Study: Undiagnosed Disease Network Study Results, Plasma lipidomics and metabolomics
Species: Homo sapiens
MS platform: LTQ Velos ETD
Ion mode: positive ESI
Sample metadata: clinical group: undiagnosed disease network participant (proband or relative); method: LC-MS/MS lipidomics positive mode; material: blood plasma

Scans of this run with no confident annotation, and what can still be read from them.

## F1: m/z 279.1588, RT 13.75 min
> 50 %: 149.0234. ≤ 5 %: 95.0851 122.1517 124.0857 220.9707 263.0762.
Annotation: C16H23O4+; most likely C16H22O4 as [M+H]+. No structure assigned. Class: Benzene and substituted derivatives.
Fragment ions: 149.0234 C8H5O3+
Structure candidates for C16H22O4 [M+H]+, most likely first: Dibutyl phthalate, CCCCOC(=O)c1ccccc1C(=O)OCCCC, p=0.30; Diisobutyl phthalate, CC(C)COC(=O)c1ccccc1C(=O)OCC(C)C, p=0.11; MEHP, CCCCC(CC)COC(=O)c1ccccc1C(=O)O, p=0.08; Octyl hydrogen phthalate, CCCCCCCCOC(=O)c1ccccc1C(=O)O, p=0.05; something else, p=0.46

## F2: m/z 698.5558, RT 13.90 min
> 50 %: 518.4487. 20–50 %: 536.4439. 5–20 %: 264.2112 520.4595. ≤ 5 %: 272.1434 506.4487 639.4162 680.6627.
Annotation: Ion formula C40H76NO8+; adduct and structure open. Class: Sphingolipids. A better scan would help confirm this.
Fragment ions: 536.4439 C33H60O5+•; 518.4487 C37H58O+•

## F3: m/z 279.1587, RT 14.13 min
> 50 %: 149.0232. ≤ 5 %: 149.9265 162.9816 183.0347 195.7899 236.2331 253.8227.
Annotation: C16H23O4+; most likely C16H22O4 as [M+H]+. No structure assigned. Class: Benzene and substituted derivatives.
Fragment ions: 149.0232 C8H5O3+
Structure candidates for C16H22O4 [M+H]+, most likely first: Dibutyl phthalate, CCCCOC(=O)c1ccccc1C(=O)OCCCC, p=0.29; Diisobutyl phthalate, CC(C)COC(=O)c1ccccc1C(=O)OCC(C)C, p=0.08; Octyl hydrogen phthalate, CCCCCCCCOC(=O)c1ccccc1C(=O)O, p=0.05; something else, p=0.58

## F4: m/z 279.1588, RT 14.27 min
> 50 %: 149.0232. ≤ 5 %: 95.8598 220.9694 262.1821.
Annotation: C16H23O4+; most likely C16H22O4 as [M+H]+. No structure assigned. Class: Benzene and substituted derivatives.
Fragment ions: 149.0232 C8H5O3+
Structure candidates for C16H22O4 [M+H]+, most likely first: Dibutyl phthalate, CCCCOC(=O)c1ccccc1C(=O)OCCCC, p=0.30; Diisobutyl phthalate, CC(C)COC(=O)c1ccccc1C(=O)OCC(C)C, p=0.11; MEHP, CCCCC(CC)COC(=O)c1ccccc1C(=O)O, p=0.07; Octyl hydrogen phthalate, CCCCCCCCOC(=O)c1ccccc1C(=O)O, p=0.05; something else, p=0.47

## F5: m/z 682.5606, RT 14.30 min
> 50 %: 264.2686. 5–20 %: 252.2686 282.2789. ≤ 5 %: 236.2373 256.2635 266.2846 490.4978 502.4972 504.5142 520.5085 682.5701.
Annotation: Likely the lipid HexCer 34:1;O2 (C40H77NO8, [M+H-H2O]+).
Fragment ions: 282.2789 C18H36NO+; 264.2686 C18H34N+; 252.2686 C17H34N+

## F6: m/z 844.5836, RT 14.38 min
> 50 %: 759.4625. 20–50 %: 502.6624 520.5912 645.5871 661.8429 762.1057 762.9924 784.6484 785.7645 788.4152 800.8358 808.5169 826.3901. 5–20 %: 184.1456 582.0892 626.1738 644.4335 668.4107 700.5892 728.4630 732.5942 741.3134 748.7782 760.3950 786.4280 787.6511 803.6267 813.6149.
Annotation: Tentative composition C49H83NO8P+. A better scan would help confirm this. Some main peaks are unassigned, so the spectrum may be mixed.

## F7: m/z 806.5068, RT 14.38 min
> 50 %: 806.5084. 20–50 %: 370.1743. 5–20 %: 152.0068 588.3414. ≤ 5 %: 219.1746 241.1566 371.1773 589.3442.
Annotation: Tentatively CC(C)Cc1cc(Cn2c(=O)n(Cc3cc(CC(C)C)c(O)c(C(C)(C)C)c3)c(=O)n(Cc3cc(CC(C)C)c(O)c(C(C)(C)C)c3)c2=O)cc(C(C)(C)C)c1O or a related isomer (C48H69N3O6, [M+Na]+). Class: Benzene and substituted derivatives.
Fragment ions: 806.5084 C48H69N3NaO6+ (precursor); 370.1743 C18H25N3NaO4+; 241.1566 C15H22NaO+; 219.1746 C15H23O+; 152.0068 C3H3N3NaO3+
Structure candidates for C48H69N3O6 [M+Na]+, most likely first: Irganox 3114, CC(C)(C)c1cc(Cn2c(=O)n(Cc3cc(C(C)(C)C)c(O)c(C(C)(C)C)c3)c(=O)n(Cc3cc(C(C)(C)C)c(O)c(C(C)(C)C)c3)c2=O)cc(C(C)(C)C)c1O, p=0.30; CC(C)Cc1cc(Cn2c(=O)n(Cc3cc(CC(C)C)c(O)c(C(C)(C)C)c3)c(=O)n(Cc3cc(CC(C)C)c(O)c(C(C)(C)C)c3)c2=O)cc(C(C)(C)C)c1O, p=0.03; something else, p=0.67

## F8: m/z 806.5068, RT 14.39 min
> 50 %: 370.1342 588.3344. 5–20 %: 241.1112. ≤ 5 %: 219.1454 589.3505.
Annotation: Tentative composition C48H69N3NaO6+. A better scan would help confirm this.

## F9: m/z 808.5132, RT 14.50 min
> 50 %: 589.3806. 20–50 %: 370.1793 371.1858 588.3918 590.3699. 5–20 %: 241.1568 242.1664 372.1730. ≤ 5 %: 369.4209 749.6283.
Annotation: Tentative composition C48H69N3NaO6+. The selected precursor is its M+2 isotope peak.

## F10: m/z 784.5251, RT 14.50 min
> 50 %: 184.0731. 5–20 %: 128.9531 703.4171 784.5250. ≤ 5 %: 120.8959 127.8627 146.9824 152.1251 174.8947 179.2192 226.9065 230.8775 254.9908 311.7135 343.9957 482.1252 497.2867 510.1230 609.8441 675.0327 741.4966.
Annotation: Likely the lipid PC 38:8 (C46H76NO8P, [M+H-H2O]+). A better scan would help confirm this.
Fragment ions: 784.5250 C46H75NO7P+ (precursor); 184.0731 C5H15NO4P+

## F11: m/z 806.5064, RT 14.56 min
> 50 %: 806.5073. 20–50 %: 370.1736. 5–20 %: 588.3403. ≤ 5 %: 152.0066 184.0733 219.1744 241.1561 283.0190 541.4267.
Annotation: Tentatively CC(C)Cc1cc(Cn2c(=O)n(Cc3cc(CC(C)C)c(O)c(C(C)(C)C)c3)c(=O)n(Cc3cc(CC(C)C)c(O)c(C(C)(C)C)c3)c2=O)cc(C(C)(C)C)c1O or a related isomer (C48H69N3O6, [M+Na]+). Class: Benzene and substituted derivatives.
Fragment ions: 806.5073 C48H69N3NaO6+ (precursor); 588.3403 C33H47N3NaO5+; 370.1736 C18H25N3NaO4+; 241.1561 C15H22NaO+; 219.1744 C15H23O+; 184.0733 C10H11NNaO+; 152.0066 C3H3N3NaO3+
Structure candidates for C48H69N3O6 [M+Na]+, most likely first: Irganox 3114, CC(C)(C)c1cc(Cn2c(=O)n(Cc3cc(C(C)(C)C)c(O)c(C(C)(C)C)c3)c(=O)n(Cc3cc(C(C)(C)C)c(O)c(C(C)(C)C)c3)c2=O)cc(C(C)(C)C)c1O, p=0.30; CC(C)Cc1cc(Cn2c(=O)n(Cc3cc(CC(C)C)c(O)c(C(C)(C)C)c3)c(=O)n(Cc3cc(CC(C)C)c(O)c(C(C)(C)C)c3)c2=O)cc(C(C)(C)C)c1O, p=0.03; something else, p=0.67

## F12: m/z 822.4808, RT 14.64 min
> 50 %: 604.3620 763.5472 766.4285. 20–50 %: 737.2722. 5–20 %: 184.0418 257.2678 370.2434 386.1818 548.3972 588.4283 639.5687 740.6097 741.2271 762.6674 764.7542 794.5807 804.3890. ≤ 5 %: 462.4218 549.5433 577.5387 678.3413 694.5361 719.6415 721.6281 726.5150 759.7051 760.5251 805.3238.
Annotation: Tentative composition C48H69KN3O6+. This ion alone may not settle the call.
Fragment ions: 766.4285 C45H63KN2O6+•; 604.3620 C37H50NO6+; 588.4283 C36H59KN3O+; 548.3972 C33H55KN3O+

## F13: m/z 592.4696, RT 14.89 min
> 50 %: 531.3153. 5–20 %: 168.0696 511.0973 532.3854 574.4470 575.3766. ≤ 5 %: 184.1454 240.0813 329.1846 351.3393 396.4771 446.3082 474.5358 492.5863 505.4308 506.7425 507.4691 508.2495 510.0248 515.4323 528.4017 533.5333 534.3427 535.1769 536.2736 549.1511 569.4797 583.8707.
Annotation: Ion formula C32H67NO6P+; adduct and structure open. A better scan would help confirm this. Some main peaks are unassigned, so the spectrum may be mixed.

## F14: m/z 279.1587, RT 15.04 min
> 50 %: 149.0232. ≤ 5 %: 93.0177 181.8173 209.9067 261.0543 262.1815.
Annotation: C16H23O4+; most likely C16H22O4 as [M+H]+. No structure assigned. Class: Benzene and substituted derivatives.
Fragment ions: 149.0232 C8H5O3+
Structure candidates for C16H22O4 [M+H]+, most likely first: Diisobutyl phthalate, CC(C)COC(=O)c1ccccc1C(=O)OCC(C)C, p=0.29; Dibutyl phthalate, CCCCOC(=O)c1ccccc1C(=O)OCCCC, p=0.09; Octyl hydrogen phthalate, CCCCCCCCOC(=O)c1ccccc1C(=O)O, p=0.07; something else, p=0.55

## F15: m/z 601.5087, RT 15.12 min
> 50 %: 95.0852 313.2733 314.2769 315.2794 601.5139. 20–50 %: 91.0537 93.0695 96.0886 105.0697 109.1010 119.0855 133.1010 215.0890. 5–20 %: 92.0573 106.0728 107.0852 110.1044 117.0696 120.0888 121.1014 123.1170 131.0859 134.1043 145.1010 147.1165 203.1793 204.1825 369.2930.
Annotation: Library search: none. Formula: undetermined. Fragments with one fitting formula: 147.1165 C11H15+, 145.1010 C11H13+, 133.1010 C10H13+, 131.0859 C10H11+, 123.1170 C9H15+, 121.1014 C9H13+, 119.0855 C9H11+, 117.0696 C9H9+, 109.1010 C8H13+, 107.0852 C8H11+, 105.0697 C8H9+, 95.0852 C7H11+, 93.0695 C7H9+, 91.0537 C7H7+.

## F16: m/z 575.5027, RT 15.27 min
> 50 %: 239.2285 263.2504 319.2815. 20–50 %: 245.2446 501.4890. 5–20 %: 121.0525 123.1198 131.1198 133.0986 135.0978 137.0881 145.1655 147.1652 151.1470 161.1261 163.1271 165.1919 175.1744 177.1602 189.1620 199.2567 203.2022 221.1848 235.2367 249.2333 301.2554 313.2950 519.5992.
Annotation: Ion formula C37H67O4+; adduct and structure open. A better scan would help confirm this.

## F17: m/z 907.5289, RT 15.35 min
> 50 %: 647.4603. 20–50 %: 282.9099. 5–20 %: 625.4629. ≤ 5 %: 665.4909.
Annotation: C47H81NaO13P+; most likely C47H81O13P as [M+Na]+. No structure assigned. Class: Glycerophospholipids. A better scan would help confirm this.
Fragment ions: 647.4603 C33H69NaO8P+; 625.4629 C34H66NaO8+; 282.9099 C3HNaO12P+

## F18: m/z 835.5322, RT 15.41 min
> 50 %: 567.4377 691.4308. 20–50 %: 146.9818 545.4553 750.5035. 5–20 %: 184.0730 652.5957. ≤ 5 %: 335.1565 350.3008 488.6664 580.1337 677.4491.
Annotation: Tentative composition C48H76NaO10+. A better scan would help confirm this.
Fragment ions: 567.4377 C35H60NaO4+; 184.0730 C9H12O4+•

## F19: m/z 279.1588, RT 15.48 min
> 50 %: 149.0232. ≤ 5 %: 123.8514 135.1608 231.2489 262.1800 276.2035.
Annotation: C16H23O4+; most likely C16H22O4 as [M+H]+. No structure assigned.
Fragment ions: 149.0232 C8H5O3+
Structure candidates for C16H22O4 [M+H]+, most likely first: Dibutyl phthalate, CCCCOC(=O)c1ccccc1C(=O)OCCCC, p=0.29; Diisobutyl phthalate, CC(C)COC(=O)c1ccccc1C(=O)OCC(C)C, p=0.09; Octyl hydrogen phthalate, CCCCCCCCOC(=O)c1ccccc1C(=O)O, p=0.06; something else, p=0.56
